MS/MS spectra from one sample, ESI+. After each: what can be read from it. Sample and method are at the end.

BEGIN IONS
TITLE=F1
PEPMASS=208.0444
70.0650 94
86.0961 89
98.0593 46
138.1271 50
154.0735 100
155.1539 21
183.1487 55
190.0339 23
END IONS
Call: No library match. Formula: undetermined. Losses from the precursor: H2O to 190.0339. Fragments with one fitting formula: 70.0650 C4H8N+. Observed at 3.7 min.

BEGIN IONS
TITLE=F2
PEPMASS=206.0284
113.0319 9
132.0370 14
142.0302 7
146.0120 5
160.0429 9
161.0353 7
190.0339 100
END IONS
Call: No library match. Candidate ion formulas, none certain: C6H8NO7+ (37% of fragment height). Observed at 4.9 min.

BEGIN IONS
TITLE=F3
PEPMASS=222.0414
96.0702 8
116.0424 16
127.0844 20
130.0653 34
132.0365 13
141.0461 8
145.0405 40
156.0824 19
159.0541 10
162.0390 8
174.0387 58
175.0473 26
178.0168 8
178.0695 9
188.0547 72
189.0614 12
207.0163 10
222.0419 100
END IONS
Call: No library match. Formula: undetermined. Losses from the precursor: CH4S to 174.0387. Fragments with one fitting formula: 130.0653 C9H8N+. Observed at 5.0 min.

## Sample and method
Source: Burkholderia cenocepacia
Mass spectrometer: impact II
Medium: M9 minimal medium
Genotype: wild type
Extract: ethyl acetate
Method: positive mode, impact II
Strain: J2315
Project: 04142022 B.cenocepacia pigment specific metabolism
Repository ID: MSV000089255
